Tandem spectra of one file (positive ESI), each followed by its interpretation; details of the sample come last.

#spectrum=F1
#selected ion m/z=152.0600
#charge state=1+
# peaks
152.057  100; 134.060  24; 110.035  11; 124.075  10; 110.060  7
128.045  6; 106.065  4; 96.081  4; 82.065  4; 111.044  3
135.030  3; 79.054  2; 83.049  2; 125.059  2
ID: Low-mass fragments fit 110.060 C6H8NO+, 106.065 C7H8N+, 83.049 C5H7O+, 82.065 C5H8N+, 79.054 C6H7+. Retention time: 0.5 min.

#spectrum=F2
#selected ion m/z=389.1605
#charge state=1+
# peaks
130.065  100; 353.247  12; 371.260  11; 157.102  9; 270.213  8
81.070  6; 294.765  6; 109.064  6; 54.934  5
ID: Main product ions: 157.102 C12H13+, 130.065 C9H8N+. Tentative composition C22H21N4O3+. (p = 0.59). Retention time: 3.8 min.
Chance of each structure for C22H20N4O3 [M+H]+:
- O=C(Cn1ccc2ccccc21)Nc1ccc2c(c1)C(=O)N1CCCC1C(=O)N2, p=14%
- none of these, p=86%

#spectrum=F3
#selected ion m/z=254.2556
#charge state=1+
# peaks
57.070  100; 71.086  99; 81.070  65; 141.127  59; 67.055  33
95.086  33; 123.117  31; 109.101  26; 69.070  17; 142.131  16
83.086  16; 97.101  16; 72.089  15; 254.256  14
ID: Tentative composition C17H33O+. The selected precursor is its M+1 isotope peak. (p = 0.81). Retention time: 7.2 min.

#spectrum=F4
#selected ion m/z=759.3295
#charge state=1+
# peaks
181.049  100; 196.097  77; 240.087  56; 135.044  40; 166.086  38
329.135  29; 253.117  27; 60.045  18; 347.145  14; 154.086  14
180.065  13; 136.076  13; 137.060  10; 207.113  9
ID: Low-mass fragments fit 154.086 C8H12NO2+, 136.076 C8H10NO+, 60.045 C2H6NO+. Retention time: 2.3 min.

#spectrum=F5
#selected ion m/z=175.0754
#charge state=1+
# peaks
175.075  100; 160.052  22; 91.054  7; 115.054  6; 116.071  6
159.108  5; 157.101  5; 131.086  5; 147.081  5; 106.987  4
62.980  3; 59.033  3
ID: Precursor loses CO to 147.081, CO2 to 131.086, C2H4O2 to 115.054. Peaks explained: 147.081 C10H11O+, 131.086 C10H11+, 115.054 C9H7+, 91.054 C7H7+. Tentative composition C11H11O2+. (p = 0.89). Retention time: 3.1 min.
Chance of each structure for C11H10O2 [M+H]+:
- 7-methoxy-2-methylidenechromene, C=C1C=Cc2ccc(OC)cc2O1, p=22%
- 4-methoxy-6-methylinden-1-one, COc1cc(C)cc2c1C=CC2=O, p=9%
- 6-ethenyl-4-methoxy-2-benzofuran, C=Cc1cc(OC)c2cocc2c1, p=8%
- 3-methylnaphthalene-2,7-diol, Cc1cc2ccc(O)cc2cc1O, p=4%
- none of these, p=57%

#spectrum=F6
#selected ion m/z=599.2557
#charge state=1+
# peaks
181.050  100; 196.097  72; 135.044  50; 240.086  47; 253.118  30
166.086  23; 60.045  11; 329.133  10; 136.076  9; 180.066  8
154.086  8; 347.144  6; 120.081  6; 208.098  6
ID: Low-mass fragments fit 154.086 C8H12NO2+, 136.076 C8H10NO+, 120.081 C8H10N+, 60.045 C2H6NO+. Retention time: 2.3 min.

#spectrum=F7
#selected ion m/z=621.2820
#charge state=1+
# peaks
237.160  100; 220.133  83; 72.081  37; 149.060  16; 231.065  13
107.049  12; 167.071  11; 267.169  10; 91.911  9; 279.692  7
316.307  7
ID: Low-mass fragments fit 107.049 C7H7O+, 72.081 C4H10N+. Formula candidates: C22H45N4O16+ (83% of fragment height). Retention time: 3.6 min.

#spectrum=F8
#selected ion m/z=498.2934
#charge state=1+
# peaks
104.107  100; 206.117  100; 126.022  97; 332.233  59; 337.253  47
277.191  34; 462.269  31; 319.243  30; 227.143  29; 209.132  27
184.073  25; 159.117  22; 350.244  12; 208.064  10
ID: Low-mass fragments fit 159.117 C12H15+, 104.107 C5H14NO+. Often a marker: 104.107 (choline); isomers are possible. Retention time: 3.5 min.

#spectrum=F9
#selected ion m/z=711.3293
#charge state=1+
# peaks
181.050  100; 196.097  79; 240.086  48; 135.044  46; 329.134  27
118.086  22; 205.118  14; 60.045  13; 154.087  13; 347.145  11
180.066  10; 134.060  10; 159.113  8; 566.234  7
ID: Low-mass fragments fit 159.113 C7H15N2O2+, 154.087 C8H12NO2+, 118.086 C5H12NO2+, 60.045 C2H6NO+. Retention time: 0.7 min.

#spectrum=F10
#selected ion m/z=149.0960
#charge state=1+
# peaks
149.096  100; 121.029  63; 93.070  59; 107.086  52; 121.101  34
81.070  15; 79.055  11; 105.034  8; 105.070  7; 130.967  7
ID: Precursor loses CO to 121.101, C2H2O to 107.086. Composition C10H13O+; not identified further. (p = 1.00). Retention time: 6.9 min.
Chance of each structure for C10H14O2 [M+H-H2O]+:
- Perillic acid, C=C(C)C1CC=C(C(=O)O)CC1, p=46%
- none of these, p=54%

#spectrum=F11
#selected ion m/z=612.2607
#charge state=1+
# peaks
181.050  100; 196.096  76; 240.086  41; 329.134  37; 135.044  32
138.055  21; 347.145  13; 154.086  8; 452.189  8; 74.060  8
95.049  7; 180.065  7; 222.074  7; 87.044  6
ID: Low-mass fragments fit 138.055 C7H8NO2+, 95.049 C6H7O+, 87.044 C4H7O2+, 74.060 C3H8NO+. Retention time: 0.3 min.

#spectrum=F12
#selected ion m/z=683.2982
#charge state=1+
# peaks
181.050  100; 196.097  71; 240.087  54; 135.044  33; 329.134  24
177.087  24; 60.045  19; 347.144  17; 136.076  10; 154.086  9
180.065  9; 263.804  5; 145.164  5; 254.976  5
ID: Low-mass fragments fit 154.086 C8H12NO2+, 136.076 C8H10NO+, 60.045 C2H6NO+. Retention time: 0.4 min.

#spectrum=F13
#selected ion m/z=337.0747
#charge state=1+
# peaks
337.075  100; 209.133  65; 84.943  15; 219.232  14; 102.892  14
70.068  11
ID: Formula candidates: C18H19Cl2O2+ (36% of fragment height). Retention time: 5.9 min.

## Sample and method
Organism or sample type: Mus musculus
Instrument: Q Exactive
Preparation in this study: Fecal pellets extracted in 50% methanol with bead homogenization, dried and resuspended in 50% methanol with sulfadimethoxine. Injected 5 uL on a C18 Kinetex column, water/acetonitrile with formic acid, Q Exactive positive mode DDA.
This injection: material: feces; strain: C57BL/6N; social defeat: SHC; time: day -1; method: C18 reverse phase, positive mode, Q Exactive; latitude and longitude as deposited: 40.10 N, 107.25 W; setting: normal light:dark cycle; treatment: heat-killed Mycobacterium vaccae immunization (vs vehicle)
Data set: ONR Primary - Stool
